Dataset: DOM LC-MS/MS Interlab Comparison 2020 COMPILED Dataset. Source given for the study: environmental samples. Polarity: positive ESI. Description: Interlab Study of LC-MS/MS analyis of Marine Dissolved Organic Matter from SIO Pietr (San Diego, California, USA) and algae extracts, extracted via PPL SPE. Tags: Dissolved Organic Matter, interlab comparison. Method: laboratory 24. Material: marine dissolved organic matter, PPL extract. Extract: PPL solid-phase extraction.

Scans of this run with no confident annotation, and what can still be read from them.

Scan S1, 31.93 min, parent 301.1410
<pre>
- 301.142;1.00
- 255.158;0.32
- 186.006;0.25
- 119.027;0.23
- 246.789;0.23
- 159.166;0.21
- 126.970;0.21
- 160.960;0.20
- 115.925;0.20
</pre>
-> The ion is C16H22NaO4+. This ion alone may not settle the call.

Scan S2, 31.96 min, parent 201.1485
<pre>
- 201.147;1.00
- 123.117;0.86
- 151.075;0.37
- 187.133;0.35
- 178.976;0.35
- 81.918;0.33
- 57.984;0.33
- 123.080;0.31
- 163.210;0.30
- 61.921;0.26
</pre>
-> The ion is C11H21O3+. This scan alone may not settle the call.

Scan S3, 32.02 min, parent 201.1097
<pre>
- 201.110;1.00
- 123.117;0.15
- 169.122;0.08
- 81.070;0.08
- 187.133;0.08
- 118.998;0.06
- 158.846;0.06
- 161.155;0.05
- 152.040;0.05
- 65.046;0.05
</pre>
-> Best ion formula, uncertain: C8H18NaO4+. This spectrum alone may not be enough to confirm it.

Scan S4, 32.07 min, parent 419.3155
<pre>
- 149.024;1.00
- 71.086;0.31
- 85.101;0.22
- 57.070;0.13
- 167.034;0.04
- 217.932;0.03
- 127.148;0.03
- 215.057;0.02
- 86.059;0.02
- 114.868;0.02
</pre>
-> Tentative formulas, best first: C26H43O4+ (score 0.84, explains 68%). If right, neutral C26H42O4, [M+H]+. Under C26H43O4+: fragment formulas: 149.024 C8H5O3+, 85.101 C6H13+, 71.086 C5H11+, 57.070 C4H9+. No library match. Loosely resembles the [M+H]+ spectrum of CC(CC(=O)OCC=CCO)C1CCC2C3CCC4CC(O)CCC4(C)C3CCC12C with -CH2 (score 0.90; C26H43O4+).

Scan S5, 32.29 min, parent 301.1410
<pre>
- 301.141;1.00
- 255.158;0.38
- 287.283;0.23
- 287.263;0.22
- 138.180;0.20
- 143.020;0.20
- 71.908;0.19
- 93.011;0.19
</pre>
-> The ion is C16H22NaO4+. This ion alone may not settle the call.

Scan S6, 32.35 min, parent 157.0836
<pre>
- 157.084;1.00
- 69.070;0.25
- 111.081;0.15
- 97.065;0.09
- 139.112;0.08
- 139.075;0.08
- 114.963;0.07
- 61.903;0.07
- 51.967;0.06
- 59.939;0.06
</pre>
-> Best ion formula, uncertain: C6H14NaO3+. This scan alone may not settle the call.

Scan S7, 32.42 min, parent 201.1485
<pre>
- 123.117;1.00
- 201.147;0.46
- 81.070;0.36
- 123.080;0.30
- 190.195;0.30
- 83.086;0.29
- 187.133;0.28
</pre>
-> Ion C11H21O3+, likely [M+H]+ of C11H20O3; structure open.
Annotated peaks: m/z 81.070 C6H9+ (loss of C5H12O3); m/z 83.086 C6H11+ (loss of C5H10O3); m/z 123.080 C8H11O+ (loss of C3H10O2); m/z 123.117 C9H15+ (loss of C2H6O3); m/z 187.133 C10H19O3+ (loss of CH2); m/z 201.147 precursor

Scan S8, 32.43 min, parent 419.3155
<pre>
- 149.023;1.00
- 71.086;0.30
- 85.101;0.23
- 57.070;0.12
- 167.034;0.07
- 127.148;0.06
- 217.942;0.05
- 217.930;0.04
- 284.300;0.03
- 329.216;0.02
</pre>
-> Tentative formulas, best first: C26H43O4+ (score 0.89, explains 74%). Under C26H43O4+: assigned ions: 167.034 C8H7O4+, 149.023 C8H5O3+, 127.148 C9H19+, 85.101 C6H13+, 71.086 C5H11+, 57.070 C4H9+. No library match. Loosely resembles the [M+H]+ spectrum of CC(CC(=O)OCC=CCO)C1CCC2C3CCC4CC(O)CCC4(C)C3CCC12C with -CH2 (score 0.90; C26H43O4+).

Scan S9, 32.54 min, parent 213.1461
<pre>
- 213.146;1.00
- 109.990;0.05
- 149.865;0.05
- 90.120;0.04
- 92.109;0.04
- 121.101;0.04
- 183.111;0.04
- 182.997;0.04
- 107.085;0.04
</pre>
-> The ion is C10H22NaO3+. This ion alone may not settle the call.

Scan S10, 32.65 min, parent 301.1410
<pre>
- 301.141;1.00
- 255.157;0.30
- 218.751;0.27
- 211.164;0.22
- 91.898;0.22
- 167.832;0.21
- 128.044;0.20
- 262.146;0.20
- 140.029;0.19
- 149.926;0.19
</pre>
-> The ion is C16H22NaO4+. This ion alone may not settle the call.

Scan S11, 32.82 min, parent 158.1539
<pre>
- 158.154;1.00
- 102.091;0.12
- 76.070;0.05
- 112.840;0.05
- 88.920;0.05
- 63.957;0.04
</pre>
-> Ion C9H20NO+, likely [M+H]+ of C9H19NO; structure open.

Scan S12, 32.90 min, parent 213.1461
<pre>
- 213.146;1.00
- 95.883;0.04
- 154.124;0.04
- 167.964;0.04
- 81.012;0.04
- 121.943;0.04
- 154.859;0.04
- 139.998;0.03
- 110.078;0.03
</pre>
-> The ion is C10H22NaO3+. This ion alone may not settle the call.

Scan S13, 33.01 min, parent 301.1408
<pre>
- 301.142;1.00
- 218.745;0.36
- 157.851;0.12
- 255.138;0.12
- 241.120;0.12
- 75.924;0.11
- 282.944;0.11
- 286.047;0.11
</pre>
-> The ion is C16H22NaO4+. This ion alone may not settle the call.

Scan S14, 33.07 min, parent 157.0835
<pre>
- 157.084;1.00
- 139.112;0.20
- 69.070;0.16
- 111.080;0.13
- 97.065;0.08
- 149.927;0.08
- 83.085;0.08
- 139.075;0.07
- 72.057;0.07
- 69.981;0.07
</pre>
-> Best ion formula, uncertain: C6H14NaO3+. This spectrum alone may not be enough to confirm it.

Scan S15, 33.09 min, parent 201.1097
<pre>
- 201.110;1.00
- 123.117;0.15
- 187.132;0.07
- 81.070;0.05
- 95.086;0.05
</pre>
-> Best ion formula, uncertain: C8H18NaO4+. This spectrum alone may not be enough to confirm it.

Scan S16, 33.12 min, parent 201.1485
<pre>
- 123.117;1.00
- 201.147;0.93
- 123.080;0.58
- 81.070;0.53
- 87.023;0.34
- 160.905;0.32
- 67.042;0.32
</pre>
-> Ion C11H21O3+, likely [M+H]+ of C11H20O3; structure open.
Annotated peaks: m/z 81.070 C6H9+ (loss of C5H12O3); m/z 123.080 C8H11O+ (loss of C3H10O2); m/z 123.117 C9H15+ (loss of C2H6O3); m/z 201.147 precursor

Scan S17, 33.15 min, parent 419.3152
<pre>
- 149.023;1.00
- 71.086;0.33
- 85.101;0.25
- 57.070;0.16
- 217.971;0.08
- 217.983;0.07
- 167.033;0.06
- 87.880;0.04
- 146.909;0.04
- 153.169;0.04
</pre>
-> Tentative formulas, best first: C26H43O4+ (score 0.62, explains 58%). If right, neutral C26H42O4, [M+H]+. Under C26H43O4+: fragments: 167.033 C8H7O4+, 149.023 C8H5O3+, 85.101 C6H13+, 71.086 C5H11+, 57.070 C4H9+. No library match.

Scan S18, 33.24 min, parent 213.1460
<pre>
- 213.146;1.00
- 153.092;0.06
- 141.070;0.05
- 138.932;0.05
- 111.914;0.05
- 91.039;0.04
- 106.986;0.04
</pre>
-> The ion is C10H22NaO3+. This ion alone may not settle the call.

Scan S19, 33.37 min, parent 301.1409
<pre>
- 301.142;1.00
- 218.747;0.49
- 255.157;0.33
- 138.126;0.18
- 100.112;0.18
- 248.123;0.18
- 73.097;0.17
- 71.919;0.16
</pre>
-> The ion is C16H22NaO4+. This ion alone may not settle the call.

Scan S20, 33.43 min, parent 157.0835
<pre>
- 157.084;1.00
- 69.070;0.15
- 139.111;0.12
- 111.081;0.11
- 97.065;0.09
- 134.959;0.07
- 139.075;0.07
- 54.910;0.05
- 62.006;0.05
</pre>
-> Best ion formula, uncertain: C6H14NaO3+. This spectrum alone may not be enough to confirm it.

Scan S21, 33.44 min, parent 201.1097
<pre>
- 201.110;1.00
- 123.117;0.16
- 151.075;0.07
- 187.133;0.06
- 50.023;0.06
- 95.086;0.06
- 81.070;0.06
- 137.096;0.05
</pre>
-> Best ion formula, uncertain: C8H18NaO4+. This spectrum alone may not be enough to confirm it.

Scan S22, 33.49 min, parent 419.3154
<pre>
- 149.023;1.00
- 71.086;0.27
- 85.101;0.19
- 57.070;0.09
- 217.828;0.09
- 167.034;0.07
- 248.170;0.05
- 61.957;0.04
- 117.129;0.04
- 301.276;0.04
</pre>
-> Tentative formulas, best first: C26H43O4+ (score 0.83, explains 63%). If right, neutral C26H42O4, [M+H]+. Under C26H43O4+: fragments: 167.034 C8H7O4+, 149.023 C8H5O3+, 85.101 C6H13+, 71.086 C5H11+, 57.070 C4H9+. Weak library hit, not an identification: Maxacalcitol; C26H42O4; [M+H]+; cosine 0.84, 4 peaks.

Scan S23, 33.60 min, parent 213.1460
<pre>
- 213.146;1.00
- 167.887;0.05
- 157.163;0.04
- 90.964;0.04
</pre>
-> The ion is C10H22NaO3+. This ion alone may not settle the call.

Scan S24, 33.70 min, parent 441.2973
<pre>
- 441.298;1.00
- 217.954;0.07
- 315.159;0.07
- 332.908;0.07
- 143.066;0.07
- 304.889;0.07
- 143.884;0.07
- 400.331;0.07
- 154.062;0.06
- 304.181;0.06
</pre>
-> The ion is C26H42NaO4+. This ion alone may not settle the call.

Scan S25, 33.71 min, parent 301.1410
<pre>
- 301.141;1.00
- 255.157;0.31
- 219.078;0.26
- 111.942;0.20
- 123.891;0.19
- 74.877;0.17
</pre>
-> The ion is C16H22NaO4+. This ion alone may not settle the call.

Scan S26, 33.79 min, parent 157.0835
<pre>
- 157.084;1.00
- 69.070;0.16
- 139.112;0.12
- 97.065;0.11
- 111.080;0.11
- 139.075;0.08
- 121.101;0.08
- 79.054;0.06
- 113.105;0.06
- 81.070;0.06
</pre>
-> Best ion formula, uncertain: C6H14NaO3+. This spectrum alone may not be enough to confirm it.

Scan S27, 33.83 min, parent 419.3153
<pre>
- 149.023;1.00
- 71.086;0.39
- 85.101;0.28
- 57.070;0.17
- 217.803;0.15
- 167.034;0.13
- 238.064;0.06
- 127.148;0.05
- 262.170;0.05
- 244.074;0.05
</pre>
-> Tentative formulas, best first: C26H43O4+ (score 0.78, explains 57%). If right, neutral C26H42O4, [M+H]+. Under C26H43O4+: main product ions: 167.034 C8H7O4+, 149.023 C8H5O3+, 127.148 C9H19+, 85.101 C6H13+, 71.086 C5H11+, 57.070 C4H9+. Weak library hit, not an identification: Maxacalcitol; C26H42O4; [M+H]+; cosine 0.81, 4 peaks.

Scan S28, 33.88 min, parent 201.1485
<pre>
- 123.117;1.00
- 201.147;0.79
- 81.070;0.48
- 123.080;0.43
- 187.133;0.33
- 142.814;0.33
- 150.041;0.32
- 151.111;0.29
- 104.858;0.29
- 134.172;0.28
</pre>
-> Best ion formula, uncertain: C11H21O3+.
Annotated peaks: m/z 81.070 C6H9+ (loss of C5H12O3); m/z 123.080 C8H11O+ (loss of C3H10O2); m/z 123.117 C9H15+ (loss of C2H6O3); m/z 151.111 C10H15O+ (loss of CH6O2); m/z 187.133 C10H19O3+ (loss of CH2); m/z 201.147 precursor

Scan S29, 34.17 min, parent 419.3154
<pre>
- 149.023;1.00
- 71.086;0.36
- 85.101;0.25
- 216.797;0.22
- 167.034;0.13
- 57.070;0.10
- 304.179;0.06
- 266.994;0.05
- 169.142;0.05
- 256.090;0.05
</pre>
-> [M+H]+ of C26H42O4; probably Diisononyl phthalate, CC(C)CCCCCCOC(=O)c1ccccc1C(=O)OCCCCCCC(C)C or a near isomer. Likely class: Benzene and substituted derivatives.
Annotated peaks: m/z 57.070 C4H9+; m/z 71.086 C5H11+; m/z 85.101 C6H13+; m/z 149.023 C8H5O3+; m/z 167.034 C8H7O4+
Ranked candidates for C26H42O4 [M+H]+: Diisononyl phthalate, CC(C)CCCCCCOC(=O)c1ccccc1C(=O)OCCCCCCC(C)C 36%; Bis(3,5,5-trimethylhexyl) phthalate, CC(CCOC(=O)c1ccccc1C(=O)OCCC(C)CC(C)(C)C)CC(C)(C)C 8%; other 56%

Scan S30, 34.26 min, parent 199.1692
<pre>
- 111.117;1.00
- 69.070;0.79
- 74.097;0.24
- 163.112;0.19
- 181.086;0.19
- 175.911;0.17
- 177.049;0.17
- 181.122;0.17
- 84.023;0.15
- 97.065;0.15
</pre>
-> Ion C12H23O2+, likely [M+H]+ of C12H22O2; structure open.
Annotated peaks: m/z 69.070 C5H9+ (loss of C7H14O2); m/z 97.065 C6H9O+ (loss of C6H14O); m/z 111.117 C8H15+ (loss of C4H8O2)
Ranked candidates for C12H22O2 [M+H]+: 1-Octen-3-yl butyrate, C=CC(CCCCC)OC(=O)CCC 16%; other 84%
